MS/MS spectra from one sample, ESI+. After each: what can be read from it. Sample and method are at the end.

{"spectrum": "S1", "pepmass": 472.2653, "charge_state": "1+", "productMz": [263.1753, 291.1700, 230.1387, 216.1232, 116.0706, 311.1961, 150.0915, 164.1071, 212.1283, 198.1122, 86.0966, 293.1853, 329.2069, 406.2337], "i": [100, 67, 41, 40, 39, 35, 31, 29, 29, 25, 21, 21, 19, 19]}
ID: Best ion formula, uncertain: C22H38N3O8+. This ion alone may not settle the call. Retention time: 1.6 min.
Peaks:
- 406.2337 C21H32N3O5+
- 329.2069 C16H29N2O5+
- 311.1961 C16H27N2O4+
- 293.1853 C16H25N2O3+
- 291.1700 C16H23N2O3+
- 263.1753 C15H23N2O2+
- 230.1387 C11H20NO4+
- 216.1232 C10H18NO4+
- 212.1283 C11H18NO3+
- 198.1122 C10H16NO3+
- 164.1071 C10H14NO+
- 150.0915 C9H12NO+
- 116.0706 C5H10NO2+
- 86.0966 C5H12N+

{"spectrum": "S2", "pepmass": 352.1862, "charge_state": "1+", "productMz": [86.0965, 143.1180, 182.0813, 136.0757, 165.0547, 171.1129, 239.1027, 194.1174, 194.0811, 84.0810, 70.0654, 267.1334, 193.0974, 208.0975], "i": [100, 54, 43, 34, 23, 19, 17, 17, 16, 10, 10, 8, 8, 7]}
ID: [M+H]+ of C17H25N3O5; a weak lead is Gly-Ile-Tyr, CCC(C)C(NC(=O)CN)C(=O)NC(Cc1ccc(O)cc1)C(=O)O or something close to it. Retention time: 1.7 min.
Peaks:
- 267.1334 C13H19N2O4+
- 239.1027 C11H15N2O4+
- 208.0975 C11H14NO3+
- 194.1174 C11H16NO2+
- 194.0811 C10H12NO3+
- 193.0974 C10H13N2O2+
- 182.0813 C9H12NO3+
- 171.1129 C8H15N2O2+
- 165.0547 C9H9O3+
- 143.1180 C7H15N2O+
- 136.0757 C8H10NO+
- 86.0965 C5H12N+
- 84.0810 C5H10N+
- 70.0654 C4H8N+
Ranked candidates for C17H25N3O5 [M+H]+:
- Gly-Leu-Tyr, CC(C)CC(NC(=O)CN)C(=O)NC(Cc1ccc(O)cc1)C(=O)O, p=0.07
- Gly-Ile-Tyr, CCC(C)C(NC(=O)CN)C(=O)NC(Cc1ccc(O)cc1)C(=O)O, p=0.06
- Ile-Gly-Tyr, CCC(C)C(N)C(=O)NCC(=O)NC(Cc1ccc(O)cc1)C(=O)O, p=0.06
- Leu-Gly-Tyr, CC(C)CC(N)C(=O)NCC(=O)NC(Cc1ccc(O)cc1)C(=O)O, p=0.05
- something else, p=0.76

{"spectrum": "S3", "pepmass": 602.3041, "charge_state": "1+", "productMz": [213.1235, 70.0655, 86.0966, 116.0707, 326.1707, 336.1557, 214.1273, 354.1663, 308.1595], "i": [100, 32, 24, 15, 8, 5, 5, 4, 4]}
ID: Fragments with one fitting formula: 116.0707 C5H10NO2+, 86.0966 C5H12N+, 70.0655 C4H8N+. Possible markers: 86.0966 (leucine or isoleucine immonium), 70.0655 (proline immonium). Retention time: 1.8 min.

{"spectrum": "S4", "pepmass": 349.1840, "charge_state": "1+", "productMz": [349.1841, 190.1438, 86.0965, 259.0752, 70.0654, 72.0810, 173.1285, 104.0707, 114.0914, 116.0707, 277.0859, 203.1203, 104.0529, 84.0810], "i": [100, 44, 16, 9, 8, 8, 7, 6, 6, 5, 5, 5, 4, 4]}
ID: Fragments with one fitting formula: 116.0707 C5H10NO2+, 114.0914 C6H12NO+, 104.0707 C4H10NO2+, 86.0965 C5H12N+, 84.0810 C5H10N+, 72.0810 C4H10N+, 70.0654 C4H8N+. Possible markers: 86.0965 (leucine or isoleucine immonium), 70.0654 (proline immonium). Retention time: 1.7 min.

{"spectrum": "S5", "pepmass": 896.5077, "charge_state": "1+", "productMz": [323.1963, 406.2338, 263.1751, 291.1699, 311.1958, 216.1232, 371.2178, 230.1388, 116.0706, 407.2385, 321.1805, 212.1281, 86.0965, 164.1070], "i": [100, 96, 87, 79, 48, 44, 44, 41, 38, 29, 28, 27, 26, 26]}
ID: Fragments with one fitting formula: 116.0706 C5H10NO2+, 86.0965 C5H12N+. Possible markers: 86.0965 (leucine or isoleucine immonium). Retention time: 1.7 min.

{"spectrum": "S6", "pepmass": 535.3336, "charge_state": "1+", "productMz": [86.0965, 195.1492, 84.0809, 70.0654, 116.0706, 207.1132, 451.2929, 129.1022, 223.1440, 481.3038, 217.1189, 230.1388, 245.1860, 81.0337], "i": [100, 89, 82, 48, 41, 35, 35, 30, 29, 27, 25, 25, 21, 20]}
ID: Losses from the precursor: 3 H2O to 481.3038. Fragments with one fitting formula: 129.1022 C6H13N2O+, 116.0706 C5H10NO2+, 86.0965 C5H12N+, 84.0809 C5H10N+, 81.0337 C5H5O+, 70.0654 C4H8N+. Possible markers: 86.0965 (leucine or isoleucine immonium), 84.0809 (lysine or pipecolate immonium), 70.0654 (proline immonium). Retention time: 1.9 min.

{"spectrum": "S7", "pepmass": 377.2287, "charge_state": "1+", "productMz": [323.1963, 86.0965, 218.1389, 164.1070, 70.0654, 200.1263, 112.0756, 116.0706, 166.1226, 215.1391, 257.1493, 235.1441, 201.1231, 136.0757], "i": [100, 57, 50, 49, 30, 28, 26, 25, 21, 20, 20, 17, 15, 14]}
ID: Best ion formula, uncertain: C17H33N2O7+. Retention time: 1.7 min.
Peaks:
- 323.1963 C17H27N2O4+
- 257.1493 C12H21N2O4+
- 218.1389 C10H20NO4+
- 215.1391 C10H19N2O3+
- 201.1231 C9H17N2O3+
- 166.1226 C10H16NO+
- 164.1070 C10H14NO+
- 136.0757 C8H10NO+
- 116.0706 C5H10NO2+
- 112.0756 C6H10NO+
- 86.0965 C5H12N+
- 70.0654 C4H8N+

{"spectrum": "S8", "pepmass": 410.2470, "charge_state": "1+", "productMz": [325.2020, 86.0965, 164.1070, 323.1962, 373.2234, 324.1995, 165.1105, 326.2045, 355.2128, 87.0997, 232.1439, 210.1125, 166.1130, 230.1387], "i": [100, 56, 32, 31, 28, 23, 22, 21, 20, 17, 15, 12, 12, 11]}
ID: Fragments with one fitting formula: 164.1070 C10H14NO+, 86.0965 C5H12N+. Possible markers: 86.0965 (leucine or isoleucine immonium). Retention time: 1.7 min.

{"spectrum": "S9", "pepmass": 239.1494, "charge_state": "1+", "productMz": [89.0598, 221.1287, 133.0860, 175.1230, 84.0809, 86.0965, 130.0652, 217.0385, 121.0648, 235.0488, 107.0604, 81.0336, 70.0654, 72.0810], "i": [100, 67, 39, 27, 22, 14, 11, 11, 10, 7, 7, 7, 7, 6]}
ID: Fragments with one fitting formula: 107.0604 C6H7N2+, 89.0598 C4H9O2+, 86.0965 C5H12N+, 84.0809 C5H10N+, 72.0810 C4H10N+, 70.0654 C4H8N+. Possible markers: 89.0598 (polyethylene glycol unit), 84.0809 (lysine or pipecolate immonium). Retention time: 1.7 min.

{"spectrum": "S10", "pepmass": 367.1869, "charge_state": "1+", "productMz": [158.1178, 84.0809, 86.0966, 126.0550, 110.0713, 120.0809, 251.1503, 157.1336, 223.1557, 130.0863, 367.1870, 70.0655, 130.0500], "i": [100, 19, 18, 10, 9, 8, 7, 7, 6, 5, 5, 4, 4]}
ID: C18H27N2O6+; most likely C18H26N2O6 as [M+H]+. No structure assigned. A better scan would help confirm this. Retention time: 1.8 min.
Peaks:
- 367.1870 precursor
- 251.1503 C11H23O6+
- 158.1178 C8H16NO2+
- 157.1336 C8H17N2O+
- 130.0863 C6H12NO2+
- 130.0500 C5H8NO3+
- 126.0550 C6H8NO2+
- 120.0809 C8H10N+
- 86.0966 C5H12N+
- 84.0809 C5H10N+
- 70.0655 C4H8N+

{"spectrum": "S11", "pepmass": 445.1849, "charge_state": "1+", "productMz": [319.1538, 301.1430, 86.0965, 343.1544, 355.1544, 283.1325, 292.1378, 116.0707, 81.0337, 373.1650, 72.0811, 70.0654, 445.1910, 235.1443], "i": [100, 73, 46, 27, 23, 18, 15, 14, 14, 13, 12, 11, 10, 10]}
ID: Losses from the precursor: C6H10O5 to 283.1325. Fragments with one fitting formula: 116.0707 C5H10NO2+, 86.0965 C5H12N+, 81.0337 C5H5O+, 72.0811 C4H10N+, 70.0654 C4H8N+. Possible markers: 86.0965 (leucine or isoleucine immonium). Retention time: 1.8 min.

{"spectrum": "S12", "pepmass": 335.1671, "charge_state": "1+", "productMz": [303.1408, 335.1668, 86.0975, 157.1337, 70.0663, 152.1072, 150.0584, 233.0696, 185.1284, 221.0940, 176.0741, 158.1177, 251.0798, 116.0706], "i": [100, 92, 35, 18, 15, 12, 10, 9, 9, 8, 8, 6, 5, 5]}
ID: Losses from the precursor: CH4O to 303.1408. Retention time: 1.7 min.

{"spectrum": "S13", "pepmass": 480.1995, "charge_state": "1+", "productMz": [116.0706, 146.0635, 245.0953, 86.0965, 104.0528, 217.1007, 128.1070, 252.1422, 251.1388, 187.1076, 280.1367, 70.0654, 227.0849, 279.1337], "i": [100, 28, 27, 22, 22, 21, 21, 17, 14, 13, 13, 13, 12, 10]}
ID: Fragments with one fitting formula: 128.1070 C7H14NO+, 116.0706 C5H10NO2+, 86.0965 C5H12N+, 70.0654 C4H8N+. Possible markers: 86.0965 (leucine or isoleucine immonium). Retention time: 1.7 min.

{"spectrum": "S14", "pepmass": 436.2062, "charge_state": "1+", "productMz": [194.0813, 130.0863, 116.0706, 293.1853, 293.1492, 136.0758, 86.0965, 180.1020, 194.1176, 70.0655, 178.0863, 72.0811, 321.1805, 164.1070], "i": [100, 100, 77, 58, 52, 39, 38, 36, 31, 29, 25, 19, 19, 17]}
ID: Best ion formula, uncertain: C21H30N3O7+. Retention time: 1.7 min.
Peaks:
- 321.1805 C17H25N2O4+
- 293.1853 C16H25N2O3+
- 293.1492 C15H21N2O4+
- 194.1176 C11H16NO2+
- 194.0813 C10H12NO3+
- 180.1020 C10H14NO2+
- 178.0863 C10H12NO2+
- 164.1070 C10H14NO+
- 136.0758 C8H10NO+
- 130.0863 C6H12NO2+
- 116.0706 C5H10NO2+
- 86.0965 C5H12N+
- 72.0811 C4H10N+
- 70.0655 C4H8N+

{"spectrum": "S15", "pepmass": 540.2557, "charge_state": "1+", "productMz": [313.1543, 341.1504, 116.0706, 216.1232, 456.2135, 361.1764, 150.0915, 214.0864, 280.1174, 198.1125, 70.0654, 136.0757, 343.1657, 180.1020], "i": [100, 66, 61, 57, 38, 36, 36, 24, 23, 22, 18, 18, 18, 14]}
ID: C25H38N3O10+; most likely C25H37N3O10 as [M+H]+. No structure assigned. Retention time: 1.7 min.
Peaks:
- 456.2135 C24H30N3O6+
- 361.1764 C19H25N2O5+
- 343.1657 C19H23N2O4+
- 313.1543 C18H21N2O3+
- 280.1174 C14H18NO5+
- 216.1232 C10H18NO4+
- 214.0864 C13H12NO2+
- 198.1125 C10H16NO3+
- 180.1020 C10H14NO2+
- 150.0915 C9H12NO+
- 136.0757 C8H10NO+
- 116.0706 C5H10NO2+
- 70.0654 C4H8N+
Ranked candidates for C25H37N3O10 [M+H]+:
- CC(C)C(NCC(=O)C(O)C(O)C(O)CO)C(=O)NC(Cc1ccc(O)cc1)C(=O)N1CCCC1C(=O)O (in silico), p=0.11
- CC(C)C(NC(=O)C(Cc1ccc(O)cc1)NCC(=O)C(O)C(O)C(O)CO)C(=O)N1CCCC1C(=O)O (in silico), p=0.06
- something else, p=0.83

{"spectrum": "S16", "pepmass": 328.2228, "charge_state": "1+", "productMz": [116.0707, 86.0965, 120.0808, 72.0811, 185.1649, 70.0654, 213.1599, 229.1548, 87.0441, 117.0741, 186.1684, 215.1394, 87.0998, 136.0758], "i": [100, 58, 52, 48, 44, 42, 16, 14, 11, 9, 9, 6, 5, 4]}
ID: [M+H]+ of C16H29N3O4; a weak lead is Leu-Val-Pro, CC(C)CC(N)C(=O)NC(C(=O)N1CCCC1C(=O)O)C(C)C or something close to it. Likely class: Carboxylic acids and derivatives. Retention time: 1.9 min.
Peaks:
- 229.1548 C11H21N2O3+
- 215.1394 C10H19N2O3+
- 213.1599 C11H21N2O2+
- 185.1649 C10H21N2O+
- 136.0758 C8H10NO+
- 120.0808 C8H10N+
- 116.0707 C5H10NO2+
- 87.0441 C4H7O2+
- 86.0965 C5H12N+
- 72.0811 C4H10N+
- 70.0654 C4H8N+
Ranked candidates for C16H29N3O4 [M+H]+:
- Ile-Val-Pro, CCC(C)C(N)C(=O)NC(C(=O)N1CCCC1C(=O)O)C(C)C, p=0.10
- Val-Ile-Pro, CCC(C)C(NC(=O)C(N)C(C)C)C(=O)N1CCCC1C(=O)O, p=0.08
- Leu-Val-Pro, CC(C)CC(N)C(=O)NC(C(=O)N1CCCC1C(=O)O)C(C)C, p=0.06
- Val-Leu-Pro, CC(C)CC(NC(=O)C(N)C(C)C)C(=O)N1CCCC1C(=O)O, p=0.04
- something else, p=0.72

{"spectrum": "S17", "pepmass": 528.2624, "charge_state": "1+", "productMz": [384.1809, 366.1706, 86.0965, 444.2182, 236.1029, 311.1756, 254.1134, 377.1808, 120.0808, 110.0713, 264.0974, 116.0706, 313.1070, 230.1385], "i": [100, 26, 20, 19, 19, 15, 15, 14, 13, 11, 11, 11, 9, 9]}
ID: Composition C20H43NNaO13+; not identified further. This ion alone may not settle the call. Retention time: 1.8 min.

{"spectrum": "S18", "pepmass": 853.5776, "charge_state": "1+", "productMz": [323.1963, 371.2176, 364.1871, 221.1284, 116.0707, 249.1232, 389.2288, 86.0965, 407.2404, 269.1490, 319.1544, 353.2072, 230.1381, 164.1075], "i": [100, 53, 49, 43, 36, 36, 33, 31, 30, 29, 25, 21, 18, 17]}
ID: Fragments with one fitting formula: 164.1075 C10H14NO+, 116.0707 C5H10NO2+, 86.0965 C5H12N+. Possible markers: 86.0965 (leucine or isoleucine immonium). Retention time: 1.7 min.

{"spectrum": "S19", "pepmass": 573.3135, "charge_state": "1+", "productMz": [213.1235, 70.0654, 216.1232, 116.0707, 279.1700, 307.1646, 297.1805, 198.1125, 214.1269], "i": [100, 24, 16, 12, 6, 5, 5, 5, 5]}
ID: Best ion formula, uncertain: C26H45N4O10+. Retention time: 1.8 min.
Peaks:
- 307.1646 C16H23N2O4+
- 297.1805 C15H25N2O4+
- 279.1700 C15H23N2O3+
- 216.1232 C10H18NO4+
- 213.1235 C10H17N2O3+
- 198.1125 C10H16NO3+
- 116.0707 C5H10NO2+
- 70.0654 C4H8N+

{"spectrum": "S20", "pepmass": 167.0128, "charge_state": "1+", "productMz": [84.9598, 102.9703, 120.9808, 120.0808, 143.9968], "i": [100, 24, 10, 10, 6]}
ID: Reads as calcium adduct ion (CaC5H7N2O2+). Retention time: 1.8 min.

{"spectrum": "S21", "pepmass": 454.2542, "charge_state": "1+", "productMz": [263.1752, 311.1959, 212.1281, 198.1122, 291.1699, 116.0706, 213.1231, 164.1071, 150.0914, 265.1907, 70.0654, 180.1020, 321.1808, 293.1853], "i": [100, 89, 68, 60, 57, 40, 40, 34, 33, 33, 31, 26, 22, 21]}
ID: Candidate ion formulas, none certain: C22H36N3O7+ 0.63. Top candidate: [M+H]+ of C22H35N3O7. Assuming C22H36N3O7+: main product ions: 321.1808 C17H25N2O4+, 311.1959 C16H27N2O4+, 293.1853 C16H25N2O3+, 291.1699 C16H23N2O3+, 265.1907 C15H25N2O2+, 263.1752 C15H23N2O2+, 213.1231 C10H17N2O3+, 212.1281 C11H18NO3+, 198.1122 C10H16NO3+, 180.1020 C10H14NO2+, 164.1071 C10H14NO+, 150.0914 C9H12NO+, 116.0706 C5H10NO2+, 70.0654 C4H8N+. Retention time: 1.6 min.

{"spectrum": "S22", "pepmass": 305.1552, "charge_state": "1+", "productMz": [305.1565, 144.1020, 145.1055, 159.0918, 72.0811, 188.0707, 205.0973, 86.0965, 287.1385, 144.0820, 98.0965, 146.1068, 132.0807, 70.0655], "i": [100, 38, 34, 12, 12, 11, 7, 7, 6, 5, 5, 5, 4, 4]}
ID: Fragments with one fitting formula: 98.0965 C6H12N+, 86.0965 C5H12N+, 72.0811 C4H10N+, 70.0655 C4H8N+. Possible markers: 86.0965 (leucine or isoleucine immonium). Retention time: 1.8 min.

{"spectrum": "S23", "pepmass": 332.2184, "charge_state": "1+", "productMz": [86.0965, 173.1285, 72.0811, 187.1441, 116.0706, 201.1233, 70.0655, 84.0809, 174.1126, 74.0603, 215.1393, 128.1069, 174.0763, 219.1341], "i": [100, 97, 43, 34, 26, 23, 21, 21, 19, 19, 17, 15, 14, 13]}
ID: C15H30N3O5+; most likely C15H29N3O5 as [M+H]+. No structure assigned. Retention time: 1.8 min.
Peaks:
- 219.1341 C9H19N2O4+
- 215.1393 C10H19N2O3+
- 201.1233 C9H17N2O3+
- 187.1441 C9H19N2O2+
- 174.1126 C8H16NO3+
- 174.0763 C7H12NO4+
- 173.1285 C8H17N2O2+
- 128.1069 C7H14NO+
- 116.0706 C5H10NO2+
- 86.0965 C5H12N+
- 84.0809 C5H10N+
- 74.0603 C3H8NO+
- 72.0811 C4H10N+
- 70.0655 C4H8N+
Ranked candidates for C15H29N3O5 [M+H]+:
- Leu-Thr-Val, CC(C)CC(N)C(=O)NC(C(=O)NC(C(=O)O)C(C)C)C(C)O, p=0.07
- Val-Thr-Leu, CC(C)CC(NC(=O)C(NC(=O)C(N)C(C)C)C(C)O)C(=O)O, p=0.07
- something else, p=0.86

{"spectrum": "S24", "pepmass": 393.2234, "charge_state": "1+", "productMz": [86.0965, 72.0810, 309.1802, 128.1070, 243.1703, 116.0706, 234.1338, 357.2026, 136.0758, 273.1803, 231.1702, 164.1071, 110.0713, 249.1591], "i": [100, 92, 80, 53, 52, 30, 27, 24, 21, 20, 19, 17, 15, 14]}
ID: C17H33N2O8+; most likely C17H32N2O8 as [M+H]+. No structure assigned. Likely class: Carboxylic acids and derivatives. Retention time: 1.7 min.
Peaks:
- 357.2026 C17H29N2O6+
- 309.1802 C16H25N2O4+
- 273.1803 C13H25N2O4+
- 249.1591 C14H21N2O2+
- 243.1703 C12H23N2O3+
- 234.1338 C10H20NO5+
- 231.1702 C11H23N2O3+
- 164.1071 C10H14NO+
- 136.0758 C8H10NO+
- 128.1070 C7H14NO+
- 116.0706 C5H10NO2+
- 86.0965 C5H12N+
- 72.0810 C4H10N+

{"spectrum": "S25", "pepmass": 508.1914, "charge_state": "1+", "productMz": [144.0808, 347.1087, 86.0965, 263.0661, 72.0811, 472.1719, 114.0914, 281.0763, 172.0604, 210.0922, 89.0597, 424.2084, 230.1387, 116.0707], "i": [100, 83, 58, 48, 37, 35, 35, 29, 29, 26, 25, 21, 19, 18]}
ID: Losses from the precursor: 2 H2O to 472.1719. Fragments with one fitting formula: 144.0808 C10H10N+, 116.0707 C5H10NO2+, 114.0914 C6H12NO+, 89.0597 C4H9O2+, 86.0965 C5H12N+, 72.0811 C4H10N+. Possible markers: 89.0597 (polyethylene glycol unit), 86.0965 (leucine or isoleucine immonium). Retention time: 1.7 min.

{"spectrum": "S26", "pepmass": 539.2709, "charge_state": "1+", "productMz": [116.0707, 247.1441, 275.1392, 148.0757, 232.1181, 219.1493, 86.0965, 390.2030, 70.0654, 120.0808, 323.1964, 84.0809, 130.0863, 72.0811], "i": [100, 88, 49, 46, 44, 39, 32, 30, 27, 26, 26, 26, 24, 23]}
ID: Fragments with one fitting formula: 130.0863 C6H12NO2+, 120.0808 C8H10N+, 116.0707 C5H10NO2+, 86.0965 C5H12N+, 84.0809 C5H10N+, 72.0811 C4H10N+, 70.0654 C4H8N+. Possible markers: 120.0808 (phenylalanine immonium), 86.0965 (leucine or isoleucine immonium), 84.0809 (lysine or pipecolate immonium). Candidate ion formulas, none certain: C25H39N4O9+ 0.10. Retention time: 1.9 min.

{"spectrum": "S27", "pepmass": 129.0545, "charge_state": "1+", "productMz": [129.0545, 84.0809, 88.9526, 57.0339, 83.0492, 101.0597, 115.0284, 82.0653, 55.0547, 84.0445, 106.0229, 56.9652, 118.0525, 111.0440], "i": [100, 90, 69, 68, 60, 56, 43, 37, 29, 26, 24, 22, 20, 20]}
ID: Losses from the precursor: H2O to 111.0440, CO to 101.0597, CH2O2 to 83.0492, C2H2O3 to 55.0547. Fragments with one fitting formula: 101.0597 C5H9O2+, 84.0445 C4H6NO+, 83.0492 C5H7O+, 57.0339 C3H5O+, 55.0547 C4H7+. Possible markers: 84.0445 (glutamate or glutamine fragment). Retention time: 1.7 min.

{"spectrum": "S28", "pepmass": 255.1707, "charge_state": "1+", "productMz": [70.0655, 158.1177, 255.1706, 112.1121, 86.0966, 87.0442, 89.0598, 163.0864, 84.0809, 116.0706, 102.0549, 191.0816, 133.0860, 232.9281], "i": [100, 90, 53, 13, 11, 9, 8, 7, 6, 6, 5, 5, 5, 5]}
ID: Best ion formula, uncertain: C13H23N2O3+. Retention time: 1.8 min.
Peaks:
- 255.1706 precursor
- 158.1177 C8H16NO2+
- 116.0706 C5H10NO2+
- 112.1121 C7H14N+
- 102.0549 C4H8NO2+
- 87.0442 C4H7O2+
- 86.0966 C5H12N+
- 84.0809 C5H10N+
- 70.0655 C4H8N+

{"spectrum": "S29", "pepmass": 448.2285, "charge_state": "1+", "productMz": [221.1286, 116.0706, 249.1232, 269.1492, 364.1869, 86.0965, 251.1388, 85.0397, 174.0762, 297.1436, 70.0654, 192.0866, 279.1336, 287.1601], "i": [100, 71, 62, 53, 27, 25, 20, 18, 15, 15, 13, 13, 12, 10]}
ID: C19H34N3O9+; most likely C19H33N3O9 as [M+H]+. No structure assigned. Retention time: 1.9 min.
Peaks:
- 364.1869 C18H26N3O5+
- 297.1436 C14H21N2O5+
- 287.1601 C13H23N2O5+
- 269.1492 C13H21N2O4+
- 251.1388 C13H19N2O3+
- 221.1286 C12H17N2O2+
- 192.0866 C7H14NO5+
- 174.0762 C7H12NO4+
- 116.0706 C5H10NO2+
- 86.0965 C5H12N+
- 85.0397 C3H5N2O+
- 70.0654 C4H8N+
Ranked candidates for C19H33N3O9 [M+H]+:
- CC(C)CC(NC(=O)CNCC(=O)C(O)C(O)C(O)CO)C(=O)N1CCCC1C(=O)O (in silico), p=0.12
- CCC(C)C(NC(=O)CNCC(=O)C(O)C(O)C(O)CO)C(=O)N1CCCC1C(=O)O (in silico), p=0.05
- something else, p=0.83

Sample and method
Sample origin: Homo sapiens
Mass spectrometer: Q Exactive
Study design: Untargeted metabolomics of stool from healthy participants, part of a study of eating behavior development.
Clinical group: healthy
Extract: ethanol-water (9:1)
Method: C18 RP-UHPLC, Q Exactive, positive mode
Material: stool
Title: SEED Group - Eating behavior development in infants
